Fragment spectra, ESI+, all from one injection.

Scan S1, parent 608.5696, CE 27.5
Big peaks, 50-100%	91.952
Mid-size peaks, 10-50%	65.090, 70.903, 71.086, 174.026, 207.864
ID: Tentative composition C39H75O4+. The selected precursor is its M+1 isotope peak. It comes off at 21.6 min.

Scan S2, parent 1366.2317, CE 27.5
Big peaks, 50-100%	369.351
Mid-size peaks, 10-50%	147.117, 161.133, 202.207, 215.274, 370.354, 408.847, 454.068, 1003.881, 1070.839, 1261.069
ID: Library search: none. No formula scored well. It comes off at 21.5 min.

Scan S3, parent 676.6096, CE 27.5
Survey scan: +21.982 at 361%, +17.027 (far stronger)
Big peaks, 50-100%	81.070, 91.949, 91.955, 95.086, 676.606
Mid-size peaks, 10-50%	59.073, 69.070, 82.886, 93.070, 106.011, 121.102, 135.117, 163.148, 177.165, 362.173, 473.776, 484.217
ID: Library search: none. No formula scored well. It comes off at 21.5 min.

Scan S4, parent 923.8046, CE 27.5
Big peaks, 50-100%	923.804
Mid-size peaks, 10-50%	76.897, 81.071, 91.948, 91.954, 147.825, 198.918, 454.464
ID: Tentative composition C58H108NaO6+. Another ion of the same compound would help confirm this. Much of the strong signal is not assigned to this ion. It comes off at 21.6 min.

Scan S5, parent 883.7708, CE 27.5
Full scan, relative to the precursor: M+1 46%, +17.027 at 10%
Big peaks, 50-100%	883.775 [C55H104NaO6+ precursor]
Mid-size peaks, 10-50%	91.949, 577.520, 599.499 [C37H68NaO4+], 627.531 [C39H72NaO4+]
Small peaks, 0-10%	69.070 [C5H9+], 71.086 [C5H11+], 83.086 [C6H11+], 91.956, 95.086 [C7H11+], 117.100, 161.131, 579.536, 588.336, 601.519, 605.548 [C37H74NaO4+], 627.629 [C40H83O4+]
ID: Ion formula C55H104NaO6+; adduct and structure open. Likely class: Glycerolipids. Another ion of the same compound would help confirm this. It comes off at 21.5 min.

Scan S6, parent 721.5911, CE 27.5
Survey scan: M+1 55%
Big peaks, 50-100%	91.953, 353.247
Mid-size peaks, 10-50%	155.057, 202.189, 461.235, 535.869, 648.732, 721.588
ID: Ion formula C49H78NaO2+; adduct and structure open. Another ion of the same compound would help confirm this. Much of the strong signal is not assigned to this ion. It comes off at 21.5 min.

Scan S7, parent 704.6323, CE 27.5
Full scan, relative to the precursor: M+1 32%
Big peaks, 50-100%	383.369 [C28H47+]
Mid-size peaks, 10-50%	57.070 [C4H9+], 71.086 [C5H11+], 91.950, 95.086 [C7H11+], 111.117 [C8H15+], 135.117 [C10H15+], 147.117 [C11H15+], 161.133 [C12H17+], 189.165 [C14H21+], 194.167, 317.301, 575.151
ID: Likely SE 28:1/20:4, CCC=CCC=CCC=CCC=CCCCCCCC(=O)OC1CCC2(C)C(=CCC3C2CCC2(C)C(C(C)CCC(C)C(C)C)CCC32)C1 or a close isomer (C48H78O2, [M+NH4]+). Likely class: Steroids and steroid derivatives. It comes off at 21.5 min.
Possible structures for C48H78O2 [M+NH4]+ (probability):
SE 28:1/20:4, CCC=CCC=CCC=CCC=CCCCCCCC(=O)OC1CCC2(C)C(=CCC3C2CCC2(C)C(C(C)CCC(C)C(C)C)CCC32)C1: 37%
CCC=CCC=CCC=CCC=CCCCCCC(=O)OC1CCC2(C)C(=CCC3C2CCC2(C)C(C(C)CCC(CC)C(C)C)CCC32)C1: 3%
something else: 60%

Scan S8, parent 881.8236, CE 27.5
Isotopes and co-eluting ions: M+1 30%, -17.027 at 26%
Big peaks, 50-100%	71.086 [C5H11+], 81.070 [C6H9+], 91.950, 95.086 [C7H11+], 109.102 [C8H13+], 579.526, 580.538, 581.538, 607.558, 608.564 [C38H74NO4+]
Mid-size peaks, 10-50%	67.055 [C5H7+], 69.070 [C5H9+], 83.086 [C6H11+], 85.101 [C6H13+], 86.105, 111.990 [C3N2O3+•], 354.316 [C25H40N+], 426.322 [C24H44NO5+], 509.961, 607.685 [C41H87N2+]
ID: Tentative composition C54H109N2O6+. Another ion of the same compound would help confirm this. It comes off at 21.5 min.

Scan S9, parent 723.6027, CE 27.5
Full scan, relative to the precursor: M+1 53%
Big peaks, 50-100%	327.230 [C20H32NaO2+], 723.609 [C49H80NaO2+ precursor]
Mid-size peaks, 10-50%	91.950, 551.331
Small peaks, 0-10%	69.879, 95.086 [C7H11+], 222.250, 301.138, 495.265, 515.117, 607.387
ID: Likely SE 29:1/20:4, CCC=CCC=CCC=CCC=CCCCCCCC(=O)OC1CCC2(C)C(=CCC3C2CCC2(C)C(C(C)CCC(CC)C(C)C)CCC32)C1 or a close isomer (C49H80O2, [M+Na]+). It comes off at 21.5 min.
Possible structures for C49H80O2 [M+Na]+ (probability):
SE 29:1/20:4, CCC=CCC=CCC=CCC=CCCCCCCC(=O)OC1CCC2(C)C(=CCC3C2CCC2(C)C(C(C)CCC(CC)C(C)C)CCC32)C1: 72%
something else: 28%

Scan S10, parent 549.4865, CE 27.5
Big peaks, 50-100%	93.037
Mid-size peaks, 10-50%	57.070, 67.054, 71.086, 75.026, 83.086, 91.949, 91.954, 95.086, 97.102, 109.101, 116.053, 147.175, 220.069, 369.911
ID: Ion formula C35H65O4+; adduct and structure open. This scan alone may not settle the call. Much of the strong signal is not assigned to this ion. It comes off at 21.5 min.

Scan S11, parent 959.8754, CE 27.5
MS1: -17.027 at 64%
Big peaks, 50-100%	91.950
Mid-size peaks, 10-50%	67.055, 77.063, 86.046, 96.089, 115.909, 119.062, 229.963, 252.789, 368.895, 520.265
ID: Tentative composition C60H115N2O6+. Another ion of the same compound would help confirm this. Much of the strong signal is not assigned to this ion. It comes off at 21.6 min.

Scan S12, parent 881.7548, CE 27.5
Big peaks, 50-100%	91.952, 95.086 [C7H11+], 881.753 [C55H102NaO6+ precursor]
Mid-size peaks, 10-50%	67.055 [C5H7+], 81.070 [C6H9+], 97.101 [C7H13+], 121.074, 434.529, 557.312, 577.518, 579.531 [C35H72NaO4+], 608.563, 631.891
ID: Tentative composition C55H102NaO6+. The spectrum may be mixed. It comes off at 21.6 min.

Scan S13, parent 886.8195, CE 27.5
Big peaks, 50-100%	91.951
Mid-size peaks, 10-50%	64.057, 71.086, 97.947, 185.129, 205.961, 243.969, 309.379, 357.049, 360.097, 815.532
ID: Ion formula C57H108NO5+; adduct and structure open. This scan alone may not settle the call. Much of the strong signal is not assigned to this ion. It comes off at 21.6 min.

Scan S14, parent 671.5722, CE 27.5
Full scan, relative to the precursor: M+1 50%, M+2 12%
Big peaks, 50-100%	303.230 [C18H32NaO2+], 671.576 [C45H76NaO2+ precursor]
Mid-size peaks, 10-50%	369.353
Small peaks, 0-10%	91.950, 109.102 [C8H13+], 135.117, 147.117 [C11H15+], 161.133 [C12H17+], 634.365
ID: A weak lead: CE 18:2, C45H76O2, [M+Na]+. It comes off at 21.5 min.

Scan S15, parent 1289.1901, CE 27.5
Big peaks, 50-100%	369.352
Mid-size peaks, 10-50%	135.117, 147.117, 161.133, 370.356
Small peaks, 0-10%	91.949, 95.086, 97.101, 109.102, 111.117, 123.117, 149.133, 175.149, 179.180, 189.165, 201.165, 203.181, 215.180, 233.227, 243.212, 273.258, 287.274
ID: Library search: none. No formula scored well. It comes off at 21.6 min.

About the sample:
Instrument: Thermo Q Exactive Orbitrap
Run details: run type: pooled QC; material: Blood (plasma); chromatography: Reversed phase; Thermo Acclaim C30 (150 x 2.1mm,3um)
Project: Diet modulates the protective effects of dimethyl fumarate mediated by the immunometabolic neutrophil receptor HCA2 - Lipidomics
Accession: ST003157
